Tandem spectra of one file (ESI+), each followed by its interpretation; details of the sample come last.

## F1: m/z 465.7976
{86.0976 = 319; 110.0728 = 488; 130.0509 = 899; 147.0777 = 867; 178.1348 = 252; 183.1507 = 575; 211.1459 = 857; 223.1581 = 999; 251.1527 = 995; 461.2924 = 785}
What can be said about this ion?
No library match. No formula scored well. Small ions: 86.0976 C5H12N+. Commonly read as 86.0976 (leucine or isoleucine immonium), though other structures fit. tR 235 s.

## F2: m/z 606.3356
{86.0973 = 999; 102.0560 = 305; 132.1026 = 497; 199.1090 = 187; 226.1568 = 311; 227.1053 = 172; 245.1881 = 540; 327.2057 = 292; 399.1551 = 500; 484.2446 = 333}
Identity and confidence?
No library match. No formula scored well. Small ions: 132.1026 C6H14NO2+, 102.0560 C4H8NO2+, 86.0973 C5H12N+. Commonly read as 86.0973 (leucine or isoleucine immonium), though other structures fit. tR 212 s.

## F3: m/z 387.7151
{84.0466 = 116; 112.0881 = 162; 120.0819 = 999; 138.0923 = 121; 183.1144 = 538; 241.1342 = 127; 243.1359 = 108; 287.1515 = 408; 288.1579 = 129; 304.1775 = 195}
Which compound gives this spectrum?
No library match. No formula scored well. Small ions: 138.0923 C8H12NO+. tR 224 s.

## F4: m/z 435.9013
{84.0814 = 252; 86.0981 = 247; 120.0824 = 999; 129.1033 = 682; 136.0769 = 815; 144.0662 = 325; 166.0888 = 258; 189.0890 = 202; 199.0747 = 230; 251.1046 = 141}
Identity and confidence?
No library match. No formula scored well. Small ions: 84.0814 C5H10N+. Commonly read as 84.0814 (lysine or pipecolate immonium), though other structures fit. tR 230 s.

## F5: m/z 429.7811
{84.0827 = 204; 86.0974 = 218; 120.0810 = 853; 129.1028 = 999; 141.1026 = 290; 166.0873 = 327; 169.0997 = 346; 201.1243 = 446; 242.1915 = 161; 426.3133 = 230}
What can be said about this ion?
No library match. No formula scored well. Small ions: 120.0810 C8H10N+, 86.0974 C5H12N+. Commonly read as 120.0810 (phenylalanine immonium), 86.0974 (leucine or isoleucine immonium), though other structures fit. tR 234 s.

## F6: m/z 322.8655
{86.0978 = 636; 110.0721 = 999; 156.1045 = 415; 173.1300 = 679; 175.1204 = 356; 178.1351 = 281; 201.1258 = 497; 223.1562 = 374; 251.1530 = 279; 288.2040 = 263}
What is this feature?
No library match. No formula scored well. tR 211 s.

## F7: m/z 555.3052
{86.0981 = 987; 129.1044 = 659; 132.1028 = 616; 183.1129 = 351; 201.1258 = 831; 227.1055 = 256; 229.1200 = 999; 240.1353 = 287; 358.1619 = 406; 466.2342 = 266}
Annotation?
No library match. No formula scored well. Small ions: 132.1028 C6H14NO2+. tR 242 s.

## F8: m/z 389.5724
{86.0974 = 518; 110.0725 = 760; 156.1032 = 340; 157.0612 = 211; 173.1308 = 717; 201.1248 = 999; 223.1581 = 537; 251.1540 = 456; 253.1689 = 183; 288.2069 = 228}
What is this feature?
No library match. No formula scored well. Small ions: 86.0974 C5H12N+. Commonly read as 86.0974 (leucine or isoleucine immonium), though other structures fit. tR 232 s.

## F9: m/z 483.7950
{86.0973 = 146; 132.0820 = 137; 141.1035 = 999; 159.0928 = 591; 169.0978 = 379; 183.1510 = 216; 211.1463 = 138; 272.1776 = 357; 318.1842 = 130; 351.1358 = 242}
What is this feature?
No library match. No formula scored well. Small ions: 86.0973 C5H12N+. tR 211 s.

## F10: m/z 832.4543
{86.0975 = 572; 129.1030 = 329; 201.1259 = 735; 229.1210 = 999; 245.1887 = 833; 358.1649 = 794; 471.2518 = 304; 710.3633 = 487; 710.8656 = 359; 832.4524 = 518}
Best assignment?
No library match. No formula scored well. Small ions: 86.0975 C5H12N+. Commonly read as 86.0975 (leucine or isoleucine immonium), though other structures fit. tR 243 s.

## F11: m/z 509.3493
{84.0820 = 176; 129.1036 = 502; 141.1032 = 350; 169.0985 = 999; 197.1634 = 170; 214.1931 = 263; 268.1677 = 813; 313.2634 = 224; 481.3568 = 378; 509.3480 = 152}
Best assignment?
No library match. No formula scored well. Neutral losses: CO to 481.3568. Small ions: 141.1032 C7H13N2O+, 84.0820 C5H10N+. Commonly read as 84.0820 (lysine or pipecolate immonium), though other structures fit. tR 204 s.

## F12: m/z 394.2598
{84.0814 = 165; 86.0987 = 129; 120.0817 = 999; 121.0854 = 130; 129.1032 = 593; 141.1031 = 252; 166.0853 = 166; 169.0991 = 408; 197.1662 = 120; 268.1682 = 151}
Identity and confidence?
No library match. Ranked ion formulas (unconfirmed): C23H32N5O+, score 0.22. Small ions: 141.1031 C7H13N2O+, 84.0814 C5H10N+. Commonly read as 84.0814 (lysine or pipecolate immonium), though other structures fit. tR 229 s.

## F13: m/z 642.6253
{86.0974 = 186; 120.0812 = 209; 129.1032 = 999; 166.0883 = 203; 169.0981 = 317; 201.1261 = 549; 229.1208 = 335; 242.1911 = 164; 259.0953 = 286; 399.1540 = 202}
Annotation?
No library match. No formula scored well. Small ions: 120.0812 C8H10N+, 86.0974 C5H12N+. Commonly read as 120.0812 (phenylalanine immonium), 86.0974 (leucine or isoleucine immonium), though other structures fit. tR 246 s.

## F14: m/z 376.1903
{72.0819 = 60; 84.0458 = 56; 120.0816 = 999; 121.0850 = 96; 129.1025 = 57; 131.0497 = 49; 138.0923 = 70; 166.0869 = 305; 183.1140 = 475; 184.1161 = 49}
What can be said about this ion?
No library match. Ranked ion formulas (unconfirmed): C16H30N3O5S+, score 0.10. Small ions: 138.0923 C8H12NO+, 72.0819 C4H10N+. tR 206 s.

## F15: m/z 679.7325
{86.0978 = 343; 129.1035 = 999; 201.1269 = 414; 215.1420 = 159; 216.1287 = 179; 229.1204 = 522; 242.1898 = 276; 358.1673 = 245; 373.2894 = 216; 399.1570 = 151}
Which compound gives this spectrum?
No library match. No formula scored well. tR 254 s.

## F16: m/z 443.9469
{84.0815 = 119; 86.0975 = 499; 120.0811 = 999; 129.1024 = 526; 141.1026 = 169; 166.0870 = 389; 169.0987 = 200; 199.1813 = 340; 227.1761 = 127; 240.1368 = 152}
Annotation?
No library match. No formula scored well. Small ions: 120.0811 C8H10N+, 86.0975 C5H12N+, 84.0815 C5H10N+. Commonly read as 120.0811 (phenylalanine immonium), 86.0975 (leucine or isoleucine immonium), though other structures fit. tR 209 s.

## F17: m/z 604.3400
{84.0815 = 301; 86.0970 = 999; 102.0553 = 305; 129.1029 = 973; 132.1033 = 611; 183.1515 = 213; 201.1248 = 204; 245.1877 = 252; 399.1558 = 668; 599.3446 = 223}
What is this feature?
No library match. No formula scored well. Small ions: 102.0553 C4H8NO2+, 86.0970 C5H12N+, 84.0815 C5H10N+. Commonly read as 86.0970 (leucine or isoleucine immonium), 84.0815 (lysine or pipecolate immonium), though other structures fit. tR 215 s.

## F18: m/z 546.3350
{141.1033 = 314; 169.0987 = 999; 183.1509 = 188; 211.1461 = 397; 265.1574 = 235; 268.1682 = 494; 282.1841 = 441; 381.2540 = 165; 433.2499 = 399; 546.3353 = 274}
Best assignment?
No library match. No formula scored well. Small ions: 141.1033 C7H13N2O+. tR 219 s.

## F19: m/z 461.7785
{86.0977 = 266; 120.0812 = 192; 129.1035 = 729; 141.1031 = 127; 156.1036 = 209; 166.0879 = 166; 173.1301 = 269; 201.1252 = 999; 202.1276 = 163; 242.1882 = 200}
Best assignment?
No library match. No formula scored well. Small ions: 141.1031 C7H13N2O+, 120.0812 C8H10N+, 86.0977 C5H12N+. Commonly read as 120.0812 (phenylalanine immonium), 86.0977 (leucine or isoleucine immonium), though other structures fit. tR 223 s.

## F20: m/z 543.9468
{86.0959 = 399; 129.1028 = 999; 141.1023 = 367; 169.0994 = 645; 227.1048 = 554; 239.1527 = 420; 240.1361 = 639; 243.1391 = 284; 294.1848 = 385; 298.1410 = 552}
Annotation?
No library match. No formula scored well. Small ions: 86.0959 C5H12N+. Commonly read as 86.0959 (leucine or isoleucine immonium), though other structures fit. tR 203 s.

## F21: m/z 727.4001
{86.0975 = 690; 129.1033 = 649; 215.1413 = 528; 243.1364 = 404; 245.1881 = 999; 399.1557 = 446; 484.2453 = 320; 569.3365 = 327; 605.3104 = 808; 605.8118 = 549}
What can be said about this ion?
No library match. No formula scored well. Small ions: 86.0975 C5H12N+. Commonly read as 86.0975 (leucine or isoleucine immonium), though other structures fit. tR 222 s.

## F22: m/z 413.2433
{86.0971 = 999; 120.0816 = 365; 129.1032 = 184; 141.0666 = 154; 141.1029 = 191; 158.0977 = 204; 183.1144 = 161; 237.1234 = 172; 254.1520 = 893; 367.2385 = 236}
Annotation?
Tentative composition C24H33N2O4+. (p = 0.59). tR 208 s.
Chance of each structure for C24H32N2O4 [M+H]+: CCc1cc(OC)ccc1-c1ccc(CC(N)C(=O)NC(C(=O)O)C(C)CC)cc1 (in silico), p=12% | not listed, p=88%
Peak assignments: m/z 86.0971 C5H12N+ | m/z 120.0816 C8H10N+ | m/z 141.0666 C6H9N2O2+ | m/z 141.1029 C7H13N2O+ | m/z 237.1234 C12H17N2O3+ | m/z 254.1520 C17H20NO+ | m/z 367.2385 C23H31N2O2+

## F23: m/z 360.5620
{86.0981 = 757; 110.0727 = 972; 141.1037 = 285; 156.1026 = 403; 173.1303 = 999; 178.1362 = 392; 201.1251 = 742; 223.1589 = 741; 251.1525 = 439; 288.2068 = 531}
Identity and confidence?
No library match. No formula scored well. Small ions: 156.1026 C8H14NO2+. tR 243 s.

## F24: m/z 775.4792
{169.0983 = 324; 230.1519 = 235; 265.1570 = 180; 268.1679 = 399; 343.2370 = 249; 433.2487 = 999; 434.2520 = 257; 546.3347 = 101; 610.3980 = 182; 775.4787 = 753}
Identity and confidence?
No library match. No formula scored well. tR 208 s.

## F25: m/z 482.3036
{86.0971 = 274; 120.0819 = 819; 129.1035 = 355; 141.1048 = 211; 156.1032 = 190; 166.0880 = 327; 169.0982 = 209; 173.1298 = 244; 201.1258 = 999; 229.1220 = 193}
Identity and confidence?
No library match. No formula scored well. Small ions: 86.0971 C5H12N+. Commonly read as 86.0971 (leucine or isoleucine immonium), though other structures fit. tR 244 s.

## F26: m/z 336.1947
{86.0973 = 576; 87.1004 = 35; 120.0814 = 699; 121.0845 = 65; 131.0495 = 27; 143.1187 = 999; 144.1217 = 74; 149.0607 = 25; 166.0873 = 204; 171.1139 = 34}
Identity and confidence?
C17H26N3O4+; most likely C17H25N3O4 as [M+H]+. No structure assigned. (p = 1.00). tR 201 s.
Chance of each structure for C17H25N3O4 [M+H]+: Gly-Leu-Phe, CC(C)CC(NC(=O)CN)C(=O)NC(Cc1ccccc1)C(=O)O, p=30% | Leu-Gly-Phe, CC(C)CC(N)C(=O)NCC(=O)NC(Cc1ccccc1)C(=O)O, p=17% | not listed, p=53%
Peak assignments: m/z 86.0973 C5H12N+ | m/z 120.0814 C8H10N+ | m/z 143.1187 C7H15N2O+ | m/z 166.0873 C9H12NO2+

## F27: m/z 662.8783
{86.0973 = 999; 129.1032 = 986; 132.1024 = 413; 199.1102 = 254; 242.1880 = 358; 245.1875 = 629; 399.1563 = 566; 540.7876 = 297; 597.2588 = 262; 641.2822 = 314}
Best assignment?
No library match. No formula scored well. Small ions: 86.0973 C5H12N+. Commonly read as 86.0973 (leucine or isoleucine immonium), though other structures fit. tR 220 s.

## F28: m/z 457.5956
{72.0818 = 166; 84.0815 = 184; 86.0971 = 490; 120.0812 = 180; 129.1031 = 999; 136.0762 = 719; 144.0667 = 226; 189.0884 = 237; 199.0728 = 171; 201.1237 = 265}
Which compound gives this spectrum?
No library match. No formula scored well. Small ions: 120.0812 C8H10N+, 86.0971 C5H12N+, 84.0815 C5H10N+, 72.0818 C4H10N+. Commonly read as 120.0812 (phenylalanine immonium), 86.0971 (leucine or isoleucine immonium), 84.0815 (lysine or pipecolate immonium), though other structures fit. tR 214 s.

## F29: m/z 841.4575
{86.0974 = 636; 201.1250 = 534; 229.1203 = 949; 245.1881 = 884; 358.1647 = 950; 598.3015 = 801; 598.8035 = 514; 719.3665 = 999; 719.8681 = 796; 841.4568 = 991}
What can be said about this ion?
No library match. No formula scored well. Small ions: 86.0974 C5H12N+. Commonly read as 86.0974 (leucine or isoleucine immonium), though other structures fit. tR 227 s.

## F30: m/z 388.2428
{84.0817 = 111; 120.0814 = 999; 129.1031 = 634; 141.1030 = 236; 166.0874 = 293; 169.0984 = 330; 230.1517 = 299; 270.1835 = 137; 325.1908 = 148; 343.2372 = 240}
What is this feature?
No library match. No formula scored well. Small ions: 141.1030 C7H13N2O+, 84.0817 C5H10N+. tR 207 s.

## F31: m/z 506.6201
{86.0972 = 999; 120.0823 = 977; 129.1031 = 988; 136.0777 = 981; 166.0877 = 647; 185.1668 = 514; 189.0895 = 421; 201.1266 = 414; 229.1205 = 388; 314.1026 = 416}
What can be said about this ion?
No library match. No formula scored well. Small ions: 86.0972 C5H12N+. Commonly read as 86.0972 (leucine or isoleucine immonium), though other structures fit. tR 237 s.

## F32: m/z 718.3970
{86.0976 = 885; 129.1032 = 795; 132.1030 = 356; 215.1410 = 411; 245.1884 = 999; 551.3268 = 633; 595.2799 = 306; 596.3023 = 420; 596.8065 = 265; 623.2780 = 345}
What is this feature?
Tentative composition C31H56N7O12+. (p = 0.58). tR 240 s.
Peak assignments: m/z 86.0976 C5H12N+ | m/z 132.1030 C6H14NO2+ | m/z 245.1884 C17H25O+

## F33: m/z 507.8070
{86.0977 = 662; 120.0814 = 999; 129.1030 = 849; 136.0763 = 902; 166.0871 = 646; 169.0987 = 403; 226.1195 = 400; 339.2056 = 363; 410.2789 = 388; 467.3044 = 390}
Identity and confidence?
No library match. No formula scored well. Small ions: 120.0814 C8H10N+, 86.0977 C5H12N+. Commonly read as 120.0814 (phenylalanine immonium), 86.0977 (leucine or isoleucine immonium), though other structures fit. tR 209 s.

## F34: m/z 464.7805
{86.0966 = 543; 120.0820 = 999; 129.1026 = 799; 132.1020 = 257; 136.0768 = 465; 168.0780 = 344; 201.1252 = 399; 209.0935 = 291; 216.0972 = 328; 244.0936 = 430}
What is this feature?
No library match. No formula scored well. Small ions: 86.0966 C5H12N+. Commonly read as 86.0966 (leucine or isoleucine immonium), though other structures fit. tR 202 s.

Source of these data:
Organism: Homo sapiens
MS platform: maXis
Preparation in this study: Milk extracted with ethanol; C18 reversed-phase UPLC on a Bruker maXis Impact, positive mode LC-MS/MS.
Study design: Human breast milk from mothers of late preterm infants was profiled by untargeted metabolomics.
Run details: clinical group: healthy; extract: ethanol; method: C18 RP-UPLC, positive mode, Bruker maXis Impact; material: breast milk
MassIVE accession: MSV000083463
